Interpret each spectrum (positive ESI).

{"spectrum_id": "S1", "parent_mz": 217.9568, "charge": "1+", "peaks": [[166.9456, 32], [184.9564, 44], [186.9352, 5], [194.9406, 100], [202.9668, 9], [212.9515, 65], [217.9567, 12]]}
Likely inorganic or metal-containing ion. It comes off at 1.0 min.

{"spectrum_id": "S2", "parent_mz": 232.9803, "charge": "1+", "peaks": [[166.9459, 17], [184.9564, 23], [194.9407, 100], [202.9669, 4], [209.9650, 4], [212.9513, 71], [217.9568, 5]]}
Likely inorganic or metal-containing ion. It comes off at 1.0 min.

{"spectrum_id": "S3", "parent_mz": 282.0757, "charge": "1+", "peaks": [[182.0599, 4, "C12H8NO+"], [210.0551, 10, "C13H8NO2+ (C3H4O2 lost)"], [210.0911, 6, "C14H12NO+ (C2O3 lost)"], [238.0863, 100, "C15H12NO2+ (CO2 lost)"], [282.0757, 92, "C16H12NO4+ (precursor)"]]}
Likely formula C16H11NO4 ([M+H]+, ion C16H12NO4+). It comes off at 1.4 min.

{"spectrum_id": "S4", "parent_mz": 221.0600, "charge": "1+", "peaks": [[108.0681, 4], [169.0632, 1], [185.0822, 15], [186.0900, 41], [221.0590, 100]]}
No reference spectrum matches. Formula candidates: C10H10ClN4+ 0.20. It comes off at 2.2 min.

{"spectrum_id": "S5", "parent_mz": 310.1089, "charge": "1+", "peaks": [[124.0874, 3], [125.0909, 2], [187.0048, 2], [206.0410, 3], [207.0442, 3], [210.0563, 3, "C13H8NO2+"], [238.0864, 47, "C15H12NO2+ (C3H4O2 lost)"], [242.1134, 3], [282.0757, 28, "C16H12NO4+ (C2H4 lost)"], [310.1091, 100, "C18H16NO4+ (precursor)"]]}
Best ion formula, uncertain: C18H16NO4+. A better scan would help confirm this. It comes off at 2.9 min.

{"spectrum_id": "S6", "parent_mz": 307.0853, "charge": "1+", "peaks": [[93.0335, 4, "C6H5O+"], [95.0603, 1], [96.0681, 1], [108.0443, 2, "C6H6NO+"], [120.0444, 7, "C7H6NO+ (*c1ccc(NC=O)cc1)"], [122.0712, 2, "C6H8N3+ (*Nc1nc(C)cc(C)n1)"], [123.0790, 9, "C6H9N3+•"], [124.0869, 29, "C6H10N3+ (*Nc1nc(C)cc(C)n1)"], [136.0393, 9, "C7H6NO2+"], [138.0550, 4, "C7H8NO2+"], [148.0505, 7, "C7H6N3O+"], [184.0063, 21, "C7H6NO3S+ (*S(=O)(=O)c1ccc(NC=O)cc1)"], [204.0438, 37, "C6H10N3O3S+"], [213.1135, 1], [241.1084, 15, "C13H13N4O+ (H2O2S lost)"], [307.0853, 100, "C13H15N4O3S+ (precursor)"]]}
Likely Cc1cc(C)nc(NS(=O)(=O)c2ccc(NC=O)cc2)n1 (C13H14N4O3S, [M+H]+). Likely class: Benzene and substituted derivatives. It comes off at 2.9 min.
Structure candidates for C13H14N4O3S [M+H]+, most likely first: 0.73 Cc1cc(C)nc(NS(=O)(=O)c2ccc(NC=O)cc2)n1; 0.27 something else

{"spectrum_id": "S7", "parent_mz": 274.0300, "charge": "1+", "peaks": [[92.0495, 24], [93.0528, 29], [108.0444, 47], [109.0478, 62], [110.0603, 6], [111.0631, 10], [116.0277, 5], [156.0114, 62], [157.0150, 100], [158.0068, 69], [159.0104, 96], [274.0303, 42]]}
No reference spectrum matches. Formula candidates: C10H13NO4PS+ 0.08. It comes off at 3.2 min.

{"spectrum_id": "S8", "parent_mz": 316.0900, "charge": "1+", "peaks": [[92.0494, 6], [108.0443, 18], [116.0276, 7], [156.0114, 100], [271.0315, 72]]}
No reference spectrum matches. No confident formula. Losses from the precursor: C2H7N to 271.0315. It comes off at 3.2 min.

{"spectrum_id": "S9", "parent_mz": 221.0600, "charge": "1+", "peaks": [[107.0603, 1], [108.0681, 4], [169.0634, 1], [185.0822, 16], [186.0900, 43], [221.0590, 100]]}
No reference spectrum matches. Formula candidates: C10H10ClN4+ 0.20. It comes off at 3.6 min.

{"spectrum_id": "S10", "parent_mz": 288.0200, "charge": "1+", "peaks": [[92.0494, 19, "C6H6N+ (*c1ccc(N)cc1)"], [93.0528, 21], [108.0444, 36, "C6H6NO+"], [109.0478, 38], [110.0599, 4, "C6H8NO+"], [111.0635, 4], [132.0138, 5], [156.0114, 78, "C6H6NO2S+ (*S(=O)(=O)c1ccc(N)cc1)"], [157.0150, 100], [158.0068, 11], [159.0104, 14, "C6H7O3S+"], [288.0201, 36, "C10H11ClN3O3S+ (precursor)"]]}
Likely Cc1onc(NS(=O)(=O)c2ccc(N)cc2)c1Cl (C10H10ClN3O3S, [M+H]+). It comes off at 3.6 min.
Structure candidates for C10H10ClN3O3S [M+H]+, most likely first: 0.73 Cc1onc(NS(=O)(=O)c2ccc(N)cc2)c1Cl; 0.27 something else

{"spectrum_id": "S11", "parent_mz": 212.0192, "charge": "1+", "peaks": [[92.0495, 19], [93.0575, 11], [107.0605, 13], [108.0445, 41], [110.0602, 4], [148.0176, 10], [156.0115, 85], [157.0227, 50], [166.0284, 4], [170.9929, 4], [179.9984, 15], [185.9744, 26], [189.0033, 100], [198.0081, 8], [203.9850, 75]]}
Likely iron adduct ion: FeC8H14NS+. It comes off at 3.6 min.

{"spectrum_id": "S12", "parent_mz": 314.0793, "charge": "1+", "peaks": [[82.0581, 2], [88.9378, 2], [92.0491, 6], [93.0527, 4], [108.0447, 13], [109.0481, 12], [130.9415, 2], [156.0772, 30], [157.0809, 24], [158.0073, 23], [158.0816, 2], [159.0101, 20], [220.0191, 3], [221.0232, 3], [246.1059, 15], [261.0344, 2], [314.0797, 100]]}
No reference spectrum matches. No confident formula. It comes off at 4.3 min.

{"spectrum_id": "S13", "parent_mz": 276.1746, "charge": "1+", "peaks": [[84.0810, 14, "C5H10N+"], [115.0541, 4, "C9H7+"], [117.0700, 3, "C9H9+"], [153.0701, 3, "C12H9+"], [168.9914, 2], [191.0857, 12, "C15H11+ (C5H11N lost)"], [203.0855, 2, "C16H11+ (*C=C1c2ccccc2C=Cc2ccccc21)"], [205.1016, 12, "C16H13+ (*C=C1c2ccccc2C=Cc2ccccc21)"], [215.0861, 7], [216.0936, 29, "C17H12+•"], [229.1011, 4], [231.1171, 33, "C18H15+ (C2H7N lost)"], [233.1323, 2, "C18H17+ (C2H5N lost)"], [276.1746, 100, "C20H22N+ (precursor)"]]}
Likely cyclobenzaprine, CN(C)CCC=C1c2ccccc2C=Cc2ccccc21 (C20H21N, [M+H]+). Likely class: Dibenzocycloheptenes. It comes off at 4.6 min.
Structure candidates for C20H21N [M+H]+, most likely first: 0.75 cyclobenzaprine, CN(C)CCC=C1c2ccccc2C=Cc2ccccc21; 0.25 something else

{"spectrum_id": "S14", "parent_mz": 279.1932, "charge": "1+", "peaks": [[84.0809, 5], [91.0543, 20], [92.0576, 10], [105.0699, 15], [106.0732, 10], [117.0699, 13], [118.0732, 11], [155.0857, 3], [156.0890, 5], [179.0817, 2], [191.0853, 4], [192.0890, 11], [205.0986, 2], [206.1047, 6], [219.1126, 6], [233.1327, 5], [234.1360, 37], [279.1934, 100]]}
Best ion formula, uncertain: C20H24N+. What was isolated is the M+1 isotope of that ion. It comes off at 4.8 min.

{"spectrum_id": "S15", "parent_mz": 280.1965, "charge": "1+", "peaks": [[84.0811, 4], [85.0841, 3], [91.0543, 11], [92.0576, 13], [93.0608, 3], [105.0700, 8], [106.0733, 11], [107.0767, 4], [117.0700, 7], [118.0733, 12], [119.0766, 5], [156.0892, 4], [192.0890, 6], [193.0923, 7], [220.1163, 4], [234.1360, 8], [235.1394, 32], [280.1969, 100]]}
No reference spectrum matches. No confident formula. Losses from the precursor: C2H7N to 235.1394. It comes off at 4.8 min.

{"spectrum_id": "S16", "parent_mz": 240.1208, "charge": "1+", "peaks": [[87.0442, 17, "C4H7O2+"], [113.9640, 1], [140.0687, 10, "C5H11NNaO2+"], [158.0814, 8, "C7H12NO3+ (C3H7NaO lost)"], [172.0969, 26, "C8H14NO3+ (C2H5NaO lost)"], [202.0996, 1], [240.1210, 100, "C10H19NNaO4+ (precursor)"]]}
Best ion formula, uncertain: C10H19NNaO4+. It comes off at 5.4 min.
Structure candidates for C10H19NO4 [M+Na]+, most likely first: 0.11 2-[(1-carboxy-2-methylpropyl)amino]-3-methylbutanoic acid, CC(C)C(NC(C(=O)O)C(C)C)C(=O)O; 0.89 something else

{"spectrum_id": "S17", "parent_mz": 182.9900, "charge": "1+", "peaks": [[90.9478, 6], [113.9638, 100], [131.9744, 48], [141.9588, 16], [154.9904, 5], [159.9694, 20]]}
Likely inorganic or metal-containing ion. It comes off at 5.5 min.

{"spectrum_id": "S18", "parent_mz": 563.3867, "charge": "1+", "peaks": [[105.0700, 14, "C8H9+"], [119.0858, 25, "C9H11+"], [133.1013, 100, "C10H13+"], [143.0856, 21, "C11H11+"], [145.1016, 36, "C11H13+"], [147.0807, 14, "C10H11O+"], [157.1015, 40, "C12H13+"], [159.1171, 16, "C12H15+"], [165.0914, 27, "C10H13O2+"], [171.1171, 41, "C13H15+"], [173.1326, 44, "C13H17+"], [199.1480, 13, "C15H19+"], [203.1434, 22, "C14H19O+"], [209.1325, 21, "C16H17+"], [221.1325, 17, "C17H17+"], [221.1539, 24, "C14H21O2+"], [471.3266, 63, "C33H43O2+ (C7H8 lost)"], [563.3916, 30, "C40H51O2+ (precursor)"]]}
Likely formula C40H50O2 ([M+H]+, ion C40H51O2+). It comes off at 5.7 min.

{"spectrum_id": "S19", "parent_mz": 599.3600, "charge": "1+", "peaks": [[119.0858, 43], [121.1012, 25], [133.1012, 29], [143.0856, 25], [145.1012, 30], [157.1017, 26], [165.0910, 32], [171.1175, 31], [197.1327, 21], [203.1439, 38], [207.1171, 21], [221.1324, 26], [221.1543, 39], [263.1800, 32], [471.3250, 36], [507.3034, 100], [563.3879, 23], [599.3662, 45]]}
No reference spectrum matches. No confident formula. It comes off at 5.7 min.

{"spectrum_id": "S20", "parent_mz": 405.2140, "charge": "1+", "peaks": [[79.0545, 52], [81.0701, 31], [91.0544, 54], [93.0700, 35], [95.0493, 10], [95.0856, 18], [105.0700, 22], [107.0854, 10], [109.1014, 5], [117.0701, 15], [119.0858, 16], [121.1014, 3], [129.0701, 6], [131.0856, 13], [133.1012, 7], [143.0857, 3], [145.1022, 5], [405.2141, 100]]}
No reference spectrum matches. Formula candidates: C19H33O9+ 0.23. It comes off at 5.7 min.

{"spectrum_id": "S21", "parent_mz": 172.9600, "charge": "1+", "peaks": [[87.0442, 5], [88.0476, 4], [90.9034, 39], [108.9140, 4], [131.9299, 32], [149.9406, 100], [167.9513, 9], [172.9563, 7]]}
Likely inorganic or metal-containing ion. It comes off at 5.9 min.

{"spectrum_id": "S22", "parent_mz": 335.2193, "charge": "1+", "peaks": [[77.0285, 1], [85.1013, 6, "C6H13+"], [89.0596, 20], [133.0861, 7], [195.1233, 2], [289.2149, 2, "C17H30NaO2+ (CH2O2 lost)"], [335.2195, 100, "C18H32NaO4+ (precursor)"]]}
Best ion formula, uncertain: C18H32NaO4+. A better scan would help confirm this. It comes off at 6.0 min.

{"spectrum_id": "S23", "parent_mz": 268.0962, "charge": "1+", "peaks": [[87.0441, 3, "C4H7O2+"], [98.9844, 1], [101.0598, 3], [109.0269, 1], [172.0967, 4], [184.1122, 6, "C13H14N+ (C3O3 lost)"], [186.1125, 5], [212.1072, 17, "C14H14NO+ (C2O2 lost)"], [214.2110, 1], [236.1017, 1], [240.1008, 1, "C15H14NO2+ (CO lost)"], [268.0965, 100, "C16H14NO3+ (precursor)"]]}
Composition C16H14NO3+; not identified further. A better scan would help confirm this. It comes off at 6.0 min.
Structure candidates for C16H15NO4 [M+H-H2O]+, most likely first: 0.30 Coumarin 343, O=C(O)c1cc2cc3c4c(c2oc1=O)CCCN4CCC3; 0.70 something else

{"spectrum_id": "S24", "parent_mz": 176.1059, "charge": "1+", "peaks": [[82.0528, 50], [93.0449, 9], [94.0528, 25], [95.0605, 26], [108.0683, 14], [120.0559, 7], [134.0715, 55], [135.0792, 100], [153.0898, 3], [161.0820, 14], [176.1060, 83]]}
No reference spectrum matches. No confident formula. It comes off at 6.2 min.

{"spectrum_id": "S25", "parent_mz": 380.3375, "charge": "1+", "peaks": [[85.1013, 14, "C6H13+"], [89.0598, 100], [107.0704, 8, "C4H11O3+"], [133.0860, 49], [151.0966, 4, "C6H15O4+"], [177.1120, 8], [195.1226, 36, "C8H19O5+"], [363.3106, 34, "C20H43O5+ (NH3 lost)"]]}
[M+NH4]+ of C20H42O5; probably 3,6,9,12-Tetraoxatetracosan-1-ol, CCCCCCCCCCCCOCCOCCOCCOCCO or a near isomer. It comes off at 6.3 min.
Structure candidates for C20H42O5 [M+NH4]+, most likely first: 0.83 3,6,9,12-Tetraoxatetracosan-1-ol, CCCCCCCCCCCCOCCOCCOCCOCCO; 0.06 2-[2-[2-[2-(3-methylundecoxy)ethoxy]ethoxy]ethoxy]ethanol, CCCCCCCCC(C)CCOCCOCCOCCOCCO; 0.11 something else

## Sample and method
Instrument: Q Exactive
Sample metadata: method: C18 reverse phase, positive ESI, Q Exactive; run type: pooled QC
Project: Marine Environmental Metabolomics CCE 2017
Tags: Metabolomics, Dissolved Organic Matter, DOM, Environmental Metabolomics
